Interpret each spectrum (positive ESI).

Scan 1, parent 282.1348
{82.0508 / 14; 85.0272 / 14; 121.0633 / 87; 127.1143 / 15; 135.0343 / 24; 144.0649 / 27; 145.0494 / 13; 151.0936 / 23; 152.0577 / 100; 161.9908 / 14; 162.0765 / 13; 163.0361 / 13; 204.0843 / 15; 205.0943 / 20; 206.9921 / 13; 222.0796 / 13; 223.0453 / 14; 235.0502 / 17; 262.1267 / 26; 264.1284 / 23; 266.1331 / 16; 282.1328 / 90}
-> The ion is C14H20NO5+. This scan alone may not settle the call. Much of the strong signal is not assigned to this ion. It comes off at 48 s.

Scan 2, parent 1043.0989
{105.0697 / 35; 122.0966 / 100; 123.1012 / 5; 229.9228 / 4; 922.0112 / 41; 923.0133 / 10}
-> Small ions: 122.0966 C8H12N+, 105.0697 C8H9+. It comes off at 87 s.

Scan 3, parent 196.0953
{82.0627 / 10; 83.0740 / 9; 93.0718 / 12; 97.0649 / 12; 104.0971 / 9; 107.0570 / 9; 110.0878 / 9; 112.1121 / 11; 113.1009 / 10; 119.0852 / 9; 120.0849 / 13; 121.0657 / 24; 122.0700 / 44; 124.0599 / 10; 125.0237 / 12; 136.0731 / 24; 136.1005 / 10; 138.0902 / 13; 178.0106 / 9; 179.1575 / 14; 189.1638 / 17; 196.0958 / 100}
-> The ion is C8H15NNaO3+. This ion alone may not settle the call. It comes off at 169 s.

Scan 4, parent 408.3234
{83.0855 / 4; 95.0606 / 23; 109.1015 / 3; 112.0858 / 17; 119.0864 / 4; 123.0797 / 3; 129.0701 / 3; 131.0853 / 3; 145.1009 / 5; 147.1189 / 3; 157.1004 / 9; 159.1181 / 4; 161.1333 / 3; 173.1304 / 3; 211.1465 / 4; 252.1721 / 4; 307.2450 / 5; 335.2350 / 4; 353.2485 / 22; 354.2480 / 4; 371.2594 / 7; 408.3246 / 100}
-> Best ion formula, uncertain: C23H42N3O3+. It comes off at 189 s.

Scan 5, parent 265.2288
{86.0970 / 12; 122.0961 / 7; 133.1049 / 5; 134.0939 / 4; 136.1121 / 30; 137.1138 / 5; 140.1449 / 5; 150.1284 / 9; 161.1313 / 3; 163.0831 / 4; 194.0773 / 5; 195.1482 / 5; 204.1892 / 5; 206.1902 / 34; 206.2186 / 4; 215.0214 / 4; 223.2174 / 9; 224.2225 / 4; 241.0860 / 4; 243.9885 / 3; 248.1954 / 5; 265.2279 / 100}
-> Precursor loses C2H2O to 223.2174. Small ions: 150.1284 C10H16N+, 136.1121 C9H14N+, 122.0961 C8H12N+, 86.0970 C5H12N+. Commonly read as 86.0970 (leucine or isoleucine immonium), though other structures fit. Candidate ion formulas, none certain: C16H29N2O+ (44% of fragment height). It comes off at 276 s.

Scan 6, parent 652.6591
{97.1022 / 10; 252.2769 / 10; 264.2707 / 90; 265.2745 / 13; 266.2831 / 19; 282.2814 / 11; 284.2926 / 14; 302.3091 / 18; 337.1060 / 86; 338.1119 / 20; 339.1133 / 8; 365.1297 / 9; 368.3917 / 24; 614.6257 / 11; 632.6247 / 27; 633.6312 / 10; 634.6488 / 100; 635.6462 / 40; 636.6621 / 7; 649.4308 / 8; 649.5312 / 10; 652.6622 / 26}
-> The ion is C42H86NO3+. This scan alone may not settle the call. It comes off at 527 s.

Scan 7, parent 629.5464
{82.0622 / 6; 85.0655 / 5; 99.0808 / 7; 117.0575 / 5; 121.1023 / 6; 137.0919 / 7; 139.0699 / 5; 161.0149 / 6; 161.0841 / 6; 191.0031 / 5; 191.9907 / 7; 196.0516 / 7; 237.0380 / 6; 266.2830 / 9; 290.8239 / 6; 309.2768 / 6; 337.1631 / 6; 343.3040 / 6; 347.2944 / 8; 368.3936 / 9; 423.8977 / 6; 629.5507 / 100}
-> Best ion formula, uncertain: C39H74NaO4+. This ion alone may not settle the call. It comes off at 562 s.

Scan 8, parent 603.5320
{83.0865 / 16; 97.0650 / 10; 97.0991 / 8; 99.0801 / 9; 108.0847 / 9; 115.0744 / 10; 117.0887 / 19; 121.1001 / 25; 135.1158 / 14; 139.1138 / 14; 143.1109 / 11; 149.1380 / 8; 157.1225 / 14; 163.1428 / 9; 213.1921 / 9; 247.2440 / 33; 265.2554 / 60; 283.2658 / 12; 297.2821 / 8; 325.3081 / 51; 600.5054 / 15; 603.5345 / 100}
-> Small ions: 157.1225 C9H17O2+, 97.0650 C6H9O+. It comes off at 568 s.

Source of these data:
Species: Homo sapiens
MS platform: maXis
Clinical group: rotavirus vaccine responder
Material: stool
Recent antibiotic use: <6 months
Extract: ethanol extraction
Study: CMI - UVA Fecal Metabolomics 10.11.2018
Tags: CMI, GNPS, Fecal, Metabolomics
